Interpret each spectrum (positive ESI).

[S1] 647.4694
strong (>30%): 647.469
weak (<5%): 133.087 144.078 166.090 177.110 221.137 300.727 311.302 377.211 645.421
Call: Likely formula C33H68O10 ([M+Na]+, ion C33H68NaO10+). This scan alone may not settle the call. It comes off at 600 s.
Possible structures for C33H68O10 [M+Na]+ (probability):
CCCCCCCCCCCCCCCOCCOCCOCCOCCOCCOCCOCCOCCOCCO 15%
CCCCCCCCCCCCOCC(C)OCC(C)OCC(C)OCCOCCOCCOCCOCCOCCO 6%
CCCCCCCCCCCCCOCCOCCOCCOCCOCCOCCOCCOCCOCCOCC 5%
other 74%
Annotated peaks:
221.137 = C10H21O5+
377.211 = C16H34NaO8+
647.469 = C33H68NaO10+ precursor

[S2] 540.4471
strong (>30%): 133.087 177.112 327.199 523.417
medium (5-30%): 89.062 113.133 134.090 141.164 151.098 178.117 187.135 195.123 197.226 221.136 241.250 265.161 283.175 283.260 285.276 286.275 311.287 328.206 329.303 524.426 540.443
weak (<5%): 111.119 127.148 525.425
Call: Likely formula C28H58O8 ([M+NH4]+, ion C28H62NO8+). This scan alone may not settle the call. It comes off at 580 s.
Possible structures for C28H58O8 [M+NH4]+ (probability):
CCCCCCCCCCCCCCOCCOCCOCCOCCOCCOCCOCCO 36%
other 64%
Annotated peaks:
113.133 = C8H17+
127.148 = C9H19+
141.164 = C10H21+
151.098 = C6H15O4+
195.123 = C8H19O5+
197.226 = C14H29+
241.250 = C16H33O+
283.175 = C12H27O7+
283.260 = C18H35O2+
285.276 = C18H37O2+
286.275 = C17H36NO2+
327.199 = C14H31O8+
523.417 = C28H59O8+ (loss of NH3)
540.443 = C28H62NO8+ precursor

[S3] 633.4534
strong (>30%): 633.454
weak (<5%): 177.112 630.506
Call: Likely formula C32H66O10 ([M+Na]+, ion C32H66NaO10+). This ion alone may not settle the call. It comes off at 574 s.

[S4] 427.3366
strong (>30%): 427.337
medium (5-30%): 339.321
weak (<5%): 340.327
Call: The ion is C23H48NaO5+. This ion alone may not settle the call. It comes off at 605 s.

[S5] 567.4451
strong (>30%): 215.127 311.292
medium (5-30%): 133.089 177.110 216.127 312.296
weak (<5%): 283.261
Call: Likely formula C30H62O9 ([M+H]+, ion C30H63O9+). This scan alone may not settle the call. It comes off at 579 s.
Possible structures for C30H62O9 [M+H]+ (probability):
CCCCCCCCCCCCCCOCCOCCOCCOCCOCCOCCOCCOCCO 35%
other 65%
Annotated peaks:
215.127 = C11H19O4+
283.261 = C18H35O2+
311.292 = C20H39O2+

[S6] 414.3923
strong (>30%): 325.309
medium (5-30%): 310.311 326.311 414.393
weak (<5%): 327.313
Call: Likely formula C25H52NO3 ([M]+, ion C25H52NO3+). It comes off at 573 s.
Possible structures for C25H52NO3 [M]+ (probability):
CCCCCCCCCCCCCCCCCC(=O)OCCC[N+](C)(C)CCO (in silico) 11%
other 89%
Annotated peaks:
310.311 = C20H40NO+ (loss of C5H12O2)
325.309 = C21H41O2+ (loss of C4H11NO)
414.393 = C25H52NO3+ precursor

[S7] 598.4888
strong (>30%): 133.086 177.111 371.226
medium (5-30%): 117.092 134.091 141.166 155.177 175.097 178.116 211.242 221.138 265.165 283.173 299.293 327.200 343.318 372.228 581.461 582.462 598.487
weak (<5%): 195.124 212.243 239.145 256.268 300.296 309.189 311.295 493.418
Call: Tentatively CCCCCCCCCCCCCCCOCCOCCOCCOCCOCCOCCOCCOCCO or a related isomer (C31H64O9, [M+NH4]+). Likely class: Organooxygen compounds. It comes off at 606 s.
Possible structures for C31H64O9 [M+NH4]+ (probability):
CCCCCCCCCCCCCCCOCCOCCOCCOCCOCCOCCOCCOCCO 41%
other 59%
Annotated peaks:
117.092 = C6H13O2+
175.097 = C8H15O4+
195.124 = C8H19O5+
211.242 = C15H31+
239.145 = C17H19O+
265.165 = C12H25O6+
283.173 = C12H27O7+
299.293 = C19H39O2+
311.295 = C20H39O2+
327.200 = C14H31O8+
371.226 = C16H35O9+
581.461 = C31H65O9+ (loss of NH3)
598.487 = C31H68NO9+ precursor

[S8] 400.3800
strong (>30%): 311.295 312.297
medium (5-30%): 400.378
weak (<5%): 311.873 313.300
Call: Tentatively 2-hydroxyethyl-dimethyl-(2-octadecanoyloxyethyl)azanium, CCCCCCCCCCCCCCCCCC(=O)OCC[N+](C)(C)CCO or a related isomer (C24H50NO3, [M]+). It comes off at 544 s.
Possible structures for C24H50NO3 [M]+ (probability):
2-hydroxyethyl-dimethyl-(2-octadecanoyloxyethyl)azanium, CCCCCCCCCCCCCCCCCC(=O)OCC[N+](C)(C)CCO 59%
other 41%
Annotated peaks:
311.295 = C20H39O2+ (loss of C4H11NO)
400.378 = C24H50NO3+ precursor

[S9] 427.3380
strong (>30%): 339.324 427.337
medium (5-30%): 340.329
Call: Tentatively 2-[2-[2-(2-pentadecoxyethoxy)ethoxy]ethoxy]ethanol, CCCCCCCCCCCCCCCOCCOCCOCCOCCO or a related isomer (C23H48O5, [M+Na]+). This ion alone may not settle the call. It comes off at 599 s.
Annotated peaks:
339.324 = C22H43O2+ (loss of CH5NaO3)
427.337 = C23H48NaO5+ precursor

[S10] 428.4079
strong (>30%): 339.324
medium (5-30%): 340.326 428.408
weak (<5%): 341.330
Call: Likely formula C26H54NO3 ([M]+, ion C26H54NO3+). It comes off at 596 s.
Possible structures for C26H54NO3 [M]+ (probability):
CCCCCCCCCCCCCCCCCCCC(=O)OCC[N+](C)(C)CCO (in silico) 17%
other 83%
Annotated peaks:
339.324 = C22H43O2+ (loss of C4H11NO)
428.408 = C26H54NO3+ precursor

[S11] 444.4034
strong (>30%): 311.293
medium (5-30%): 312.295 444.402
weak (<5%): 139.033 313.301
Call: Tentative composition C26H54NO4+. It comes off at 566 s.
Possible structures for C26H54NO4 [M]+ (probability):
CCCCCCCCCCCCCCCCCC(=O)OCC[N+](C)(C)CCOCCO (in silico) 11%
other 89%
Annotated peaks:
311.293 = C20H39O2+ (loss of C6H15NO2)
444.402 = C26H54NO4+ precursor

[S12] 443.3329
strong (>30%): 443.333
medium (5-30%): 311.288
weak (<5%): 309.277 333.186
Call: The ion is C23H48NaO6+. This ion alone may not settle the call. It comes off at 541 s.

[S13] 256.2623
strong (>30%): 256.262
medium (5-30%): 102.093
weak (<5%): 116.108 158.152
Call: Tentative composition C16H34NO+. It comes off at 569 s.
Possible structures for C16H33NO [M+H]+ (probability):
N-(9-methyldecyl)pentanamide, CCCCC(=O)NCCCCCCCCC(C)C 30%
N-heptyl-7-methyloctanamide, CCCCCCCNC(=O)CCCCCC(C)C 8%
N-heptylnonanamide, CCCCCCCCC(=O)NCCCCCCC 7%
N-undecylpentanamide, CCCCCCCCCCCNC(=O)CCCC 6%
N,N-dimethyltetradecanamide, CCCCCCCCCCCCCC(=O)N(C)C 4%
other 45%
Annotated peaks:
102.093 = C5H12NO+ (loss of C11H22)
116.108 = C6H14NO+ (loss of C10H20)
256.262 = C16H34NO+ precursor

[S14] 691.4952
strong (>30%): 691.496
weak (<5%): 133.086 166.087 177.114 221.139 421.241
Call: Likely formula C35H72O11 ([M+Na]+, ion C35H72NaO11+). This ion alone may not settle the call. It comes off at 598 s.
Annotated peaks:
221.139 = C10H21O5+
421.241 = C18H38NaO9+
691.496 = C35H72NaO11+ precursor

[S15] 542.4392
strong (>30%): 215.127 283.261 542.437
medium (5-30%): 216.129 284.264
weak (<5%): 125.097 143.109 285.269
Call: Tentative composition C31H60NO6+. It comes off at 535 s.
Possible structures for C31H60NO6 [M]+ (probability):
CCCCCCCCCCCCCCCC(=O)OCC[N+](C)(C)CCOC(=O)CCCCCCCC(=O)O (in silico) 15%
other 85%
Annotated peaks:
215.127 = C11H19O4+
283.261 = C18H35O2+
542.437 = C31H60NO6+ precursor

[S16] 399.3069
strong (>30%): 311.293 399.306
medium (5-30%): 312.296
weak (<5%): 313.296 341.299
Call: Tentatively 2-[2-[2-(2-tridecan-7-yloxyethoxy)ethoxy]ethoxy]ethanol, CCCCCCC(CCCCCC)OCCOCCOCCOCCO or a related isomer (C21H44O5, [M+Na]+). This ion alone may not settle the call. It comes off at 556 s.
Annotated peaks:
311.293 = C20H39O2+ (loss of CH5NaO3)
399.306 = C21H44NaO5+ precursor

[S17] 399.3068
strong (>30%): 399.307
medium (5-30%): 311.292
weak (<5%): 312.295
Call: Tentatively 2-[2-[2-(2-tridecan-7-yloxyethoxy)ethoxy]ethoxy]ethanol, CCCCCCC(CCCCCC)OCCOCCOCCOCCO or a related isomer (C21H44O5, [M+Na]+). This ion alone may not settle the call. It comes off at 557 s.
Annotated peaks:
311.292 = C20H39O2+ (loss of CH5NaO3)
399.307 = C21H44NaO5+ precursor

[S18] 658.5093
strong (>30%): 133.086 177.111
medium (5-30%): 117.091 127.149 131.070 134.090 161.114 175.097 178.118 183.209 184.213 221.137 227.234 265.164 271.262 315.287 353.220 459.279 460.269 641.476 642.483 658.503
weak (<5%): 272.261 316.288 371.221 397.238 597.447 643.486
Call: Tentatively C13-Alcohol-10-ethoxylate, CCCCCCCCCCCCCOCCOCCOCCOCCOCCOCCOCCOCCOCCOCCO or a related isomer (C33H68O11, [M+NH4]+). Likely class: Organooxygen compounds. It comes off at 547 s.
Possible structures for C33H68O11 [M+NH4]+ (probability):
C13-Alcohol-10-ethoxylate, CCCCCCCCCCCCCOCCOCCOCCOCCOCCOCCOCCOCCOCCOCCO 41%
CC(C)CCCCCCCCCCOCCOCCOCCOCCOCCOCCOCCOCCOCCOCCO 4%
other 55%
Annotated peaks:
117.091 = C6H13O2+
127.149 = C9H19+
131.070 = C6H11O3+
175.097 = C8H15O4+
183.209 = C13H27+
221.137 = C10H21O5+
227.234 = C15H31O+
265.164 = C12H25O6+
271.262 = C17H35O2+
272.261 = C16H34NO2+
315.287 = C19H39O3+
316.288 = C18H38NO3+
459.279 = C20H43O11+ (loss of C13H29N)
641.476 = C33H69O11+ (loss of NH3)
642.483 = C32H68NO11+ (loss of CH4)
658.503 = C33H72NO11+ precursor

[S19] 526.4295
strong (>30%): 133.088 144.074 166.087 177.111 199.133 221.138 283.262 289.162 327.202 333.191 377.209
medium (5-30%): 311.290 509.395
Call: The ion is C27H60NO8+. This scan alone may not settle the call. It comes off at 560 s.
Annotated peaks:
166.087 = C9H12NO2+
199.133 = C11H19O3+
283.262 = C18H35O2+
289.162 = C14H25O6+
327.202 = C14H31O8+ (loss of C13H29N)

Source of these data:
Organism listed for the study: Homo sapiens
Instrument: maXis
Material: child mattress dust
Health: no asthma
Dataset: Mattress Dust
